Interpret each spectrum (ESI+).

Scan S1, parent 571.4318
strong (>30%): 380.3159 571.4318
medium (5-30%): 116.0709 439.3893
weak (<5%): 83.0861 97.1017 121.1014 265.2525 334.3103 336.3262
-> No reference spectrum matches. Tentative formulas, best first: C31H59N2O7+ 0.60. Under C31H59N2O7+: fragments: 439.3893 C26H51N2O3+, 380.3159 C23H42NO3+, 116.0709 C5H10NO2+. Neutral losses: C5H8O4 to 439.3893. Eluted at 306 s.

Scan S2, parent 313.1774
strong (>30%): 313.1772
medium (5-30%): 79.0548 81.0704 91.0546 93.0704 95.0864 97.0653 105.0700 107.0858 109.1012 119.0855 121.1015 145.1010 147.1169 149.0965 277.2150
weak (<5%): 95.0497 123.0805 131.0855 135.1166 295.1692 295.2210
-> Best ion formula, uncertain: C18H26NaO3+. Estimated probability 0.68. Eluted at 306 s.

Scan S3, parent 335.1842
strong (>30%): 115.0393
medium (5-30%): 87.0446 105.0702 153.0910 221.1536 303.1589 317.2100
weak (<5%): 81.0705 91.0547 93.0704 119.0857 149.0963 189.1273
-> Best ion formula, uncertain: C19H27O5+. A better scan would help confirm this. Estimated probability 0.55. Eluted at 307 s.

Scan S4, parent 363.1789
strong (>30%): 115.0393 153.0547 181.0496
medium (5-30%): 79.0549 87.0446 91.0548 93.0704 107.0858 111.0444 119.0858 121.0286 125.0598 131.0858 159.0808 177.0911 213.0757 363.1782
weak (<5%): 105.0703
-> Assigned ions: 181.0496 C9H9O4+, 153.0547 C8H9O3+, 115.0393 C5H7O3+. Ion C20H27O6+, likely [M+H]+ of C20H26O6; structure open. Estimated probability 0.81. Eluted at 312 s.

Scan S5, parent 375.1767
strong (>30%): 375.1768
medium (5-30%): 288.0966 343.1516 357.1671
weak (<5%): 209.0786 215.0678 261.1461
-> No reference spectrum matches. Tentative formulas, best first: C19H28NaO6+ 0.75. If right, neutral C19H28O6, [M+Na]+. Neutral losses: H2O to 357.1671, CH4O to 343.1516. Eluted at 313 s.

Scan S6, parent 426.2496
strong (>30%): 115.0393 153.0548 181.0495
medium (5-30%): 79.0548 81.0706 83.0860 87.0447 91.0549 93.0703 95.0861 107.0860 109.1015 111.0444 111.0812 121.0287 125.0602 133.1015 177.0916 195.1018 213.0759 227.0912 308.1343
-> Ion C22H36NO7+, likely [M+NH4]+ of C22H32O7; structure open. Estimated probability 0.83. Eluted at 314 s.

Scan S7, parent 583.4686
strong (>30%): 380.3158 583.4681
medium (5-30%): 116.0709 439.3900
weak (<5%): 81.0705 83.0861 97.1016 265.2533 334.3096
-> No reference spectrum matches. Tentative formulas, best first: C33H63N2O6+ 0.49. Fragments with one fitting formula: 116.0709 C5H10NO2+, 97.1016 C7H13+, 83.0861 C6H11+, 81.0705 C6H9+. Eluted at 318 s.

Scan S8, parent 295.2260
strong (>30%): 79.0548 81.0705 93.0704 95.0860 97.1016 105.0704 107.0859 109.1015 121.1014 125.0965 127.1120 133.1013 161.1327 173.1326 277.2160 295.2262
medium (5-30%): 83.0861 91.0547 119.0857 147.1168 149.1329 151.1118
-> A weak lead: FA 18:3;O, C18H30O3, [M+H]+. Estimated probability 0.53. Eluted at 321 s.

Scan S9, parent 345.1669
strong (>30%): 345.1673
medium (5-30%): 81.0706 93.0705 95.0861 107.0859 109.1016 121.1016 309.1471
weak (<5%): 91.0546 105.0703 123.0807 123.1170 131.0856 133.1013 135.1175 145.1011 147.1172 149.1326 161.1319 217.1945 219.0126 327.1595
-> Best ion formula, uncertain: C18H26NaO5+. Estimated probability 0.83. Eluted at 326 s.

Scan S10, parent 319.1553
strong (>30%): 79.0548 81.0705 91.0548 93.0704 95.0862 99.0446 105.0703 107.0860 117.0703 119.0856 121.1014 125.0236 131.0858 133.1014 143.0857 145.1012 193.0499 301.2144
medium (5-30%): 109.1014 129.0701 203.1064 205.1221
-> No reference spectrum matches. Tentative formulas, best first: C18H23O5+ 0.32. Fragments with one fitting formula: 125.0236 C6H5O3+, 121.1014 C9H13+, 93.0704 C7H9+, 91.0548 C7H7+, 79.0548 C6H7+. Often a marker: 91.0548 (benzyl or tropylium); isomers are possible. Eluted at 332 s.

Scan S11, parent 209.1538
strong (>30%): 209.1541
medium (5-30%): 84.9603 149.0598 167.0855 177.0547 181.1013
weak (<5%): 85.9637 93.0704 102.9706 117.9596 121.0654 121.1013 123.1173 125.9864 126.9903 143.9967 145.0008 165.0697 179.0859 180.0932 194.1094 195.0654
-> Best ion formula, uncertain: C13H21O2+. Eluted at 337 s.

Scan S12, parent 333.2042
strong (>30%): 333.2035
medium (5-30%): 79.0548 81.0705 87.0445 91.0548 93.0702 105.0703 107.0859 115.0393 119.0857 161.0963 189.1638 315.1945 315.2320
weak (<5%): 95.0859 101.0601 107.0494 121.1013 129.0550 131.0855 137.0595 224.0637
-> Best ion formula, uncertain: C18H30NaO4+. Estimated probability 0.59. Eluted at 338 s.

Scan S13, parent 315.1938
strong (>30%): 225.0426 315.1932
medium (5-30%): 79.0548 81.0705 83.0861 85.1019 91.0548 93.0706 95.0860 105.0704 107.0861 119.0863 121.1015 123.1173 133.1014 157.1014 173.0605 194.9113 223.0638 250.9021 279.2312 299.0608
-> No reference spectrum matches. No formula scored well. Fragments with one fitting formula: 121.1015 C9H13+, 107.0861 C8H11+, 95.0860 C7H11+, 93.0706 C7H9+, 81.0705 C6H9+. Eluted at 338 s.

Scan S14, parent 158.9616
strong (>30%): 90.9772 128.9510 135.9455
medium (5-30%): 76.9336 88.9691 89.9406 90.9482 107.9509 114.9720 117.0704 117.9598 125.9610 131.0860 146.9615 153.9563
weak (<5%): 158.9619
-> Reads as inorganic or metal-containing ion. Estimated probability 0.80. Eluted at 340 s.

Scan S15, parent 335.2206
strong (>30%): 335.2195
medium (5-30%): 81.0706 91.0549 93.0703 95.0859 99.0809 105.0701 115.0390 117.0702 119.0858 131.0857 159.0803 161.0599 177.0912 187.0761 205.0860 221.0813 257.1534 257.1893 299.2003
weak (<5%): 155.1068 275.1642
-> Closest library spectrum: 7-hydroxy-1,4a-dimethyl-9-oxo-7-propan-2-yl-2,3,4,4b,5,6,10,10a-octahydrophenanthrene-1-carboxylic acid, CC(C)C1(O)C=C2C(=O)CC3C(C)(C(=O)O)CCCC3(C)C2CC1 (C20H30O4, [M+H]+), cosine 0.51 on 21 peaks; too weak to name it. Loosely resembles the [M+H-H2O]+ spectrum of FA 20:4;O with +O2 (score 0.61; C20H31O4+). Tentative formulas, best first: C20H31O4+ 0.87. Under C20H31O4+: assigned ions: 205.0860 C12H13O3+, 177.0912 C11H13O2+, 161.0599 C10H9O2+, 159.0803 C11H11O+, 99.0809 C6H11O+, 81.0706 C6H9+. Neutral losses: 2 H2O to 299.2003. Eluted at 344 s.

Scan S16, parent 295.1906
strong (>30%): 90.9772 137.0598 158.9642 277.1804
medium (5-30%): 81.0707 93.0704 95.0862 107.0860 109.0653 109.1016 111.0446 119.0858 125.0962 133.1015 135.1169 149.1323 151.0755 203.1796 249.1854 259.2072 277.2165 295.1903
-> Fragment formulas: 277.1804 C17H25O3+, 137.0598 C8H9O2+, 109.0653 C7H9O+, 107.0860 C8H11+, 95.0862 C7H11+, 81.0707 C6H9+. Ion C17H27O4+, likely [M+H]+ of C17H26O4; structure open. Estimated probability 0.77. Eluted at 345 s.

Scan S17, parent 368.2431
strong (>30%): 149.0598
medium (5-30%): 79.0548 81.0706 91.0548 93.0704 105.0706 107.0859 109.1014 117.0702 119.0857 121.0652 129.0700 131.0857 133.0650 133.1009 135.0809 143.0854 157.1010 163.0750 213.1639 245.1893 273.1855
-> Ion C20H34NO5+, likely [M+NH4]+ of C20H30O5; structure open. Estimated probability 0.84. Eluted at 345 s.

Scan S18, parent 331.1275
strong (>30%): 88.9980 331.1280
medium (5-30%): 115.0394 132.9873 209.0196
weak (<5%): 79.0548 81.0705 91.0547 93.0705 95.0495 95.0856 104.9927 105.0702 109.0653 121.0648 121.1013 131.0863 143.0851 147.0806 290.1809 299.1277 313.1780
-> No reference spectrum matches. No formula scored well. Fragments with one fitting formula: 121.1013 C9H13+, 115.0394 C5H7O3+, 95.0856 C7H11+, 93.0705 C7H9+, 81.0705 C6H9+. Eluted at 346 s.

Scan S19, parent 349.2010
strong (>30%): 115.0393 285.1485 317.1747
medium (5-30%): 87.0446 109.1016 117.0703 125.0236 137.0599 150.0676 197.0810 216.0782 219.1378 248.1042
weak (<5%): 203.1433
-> Peaks explained: 317.1747 C19H25O4+, 115.0393 C5H7O3+. Ion C20H29O5+, likely [M+H]+ of C20H28O5; structure open. Estimated probability 0.83. Eluted at 349 s.

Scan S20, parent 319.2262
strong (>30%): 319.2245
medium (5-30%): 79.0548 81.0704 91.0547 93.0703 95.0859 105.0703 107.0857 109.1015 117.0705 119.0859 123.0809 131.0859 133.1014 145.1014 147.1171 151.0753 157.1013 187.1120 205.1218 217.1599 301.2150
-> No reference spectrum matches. No formula scored well. Fragments with one fitting formula: 109.1015 C8H13+, 105.0703 C8H9+, 93.0703 C7H9+, 81.0704 C6H9+, 79.0548 C6H7+. Eluted at 350 s.

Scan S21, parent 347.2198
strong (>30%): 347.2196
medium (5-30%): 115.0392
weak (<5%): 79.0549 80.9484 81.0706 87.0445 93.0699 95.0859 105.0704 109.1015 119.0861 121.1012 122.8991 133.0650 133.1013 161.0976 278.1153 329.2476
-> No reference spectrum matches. Tentative formulas, best first: C19H32NaO4+ 0.13. Fragments with one fitting formula: 121.1012 C9H13+, 115.0392 C5H7O3+, 109.1015 C8H13+, 95.0859 C7H11+, 87.0445 C4H7O2+. Eluted at 356 s.

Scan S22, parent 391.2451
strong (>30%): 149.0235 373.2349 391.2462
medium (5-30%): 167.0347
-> Best ion formula, uncertain: C21H36NaO5+. A better scan would help confirm this. Estimated probability 0.68. Eluted at 357 s.

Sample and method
Source: Stachytarpheta cayennensis
Acquired on: Q Exactive
This injection: material: plant; method: C18 reverse phase, positive mode, Q Exactive; latitude and longitude as deposited: 21.64 N, 158.07 W; extract: methanol-water (4:1)
Project: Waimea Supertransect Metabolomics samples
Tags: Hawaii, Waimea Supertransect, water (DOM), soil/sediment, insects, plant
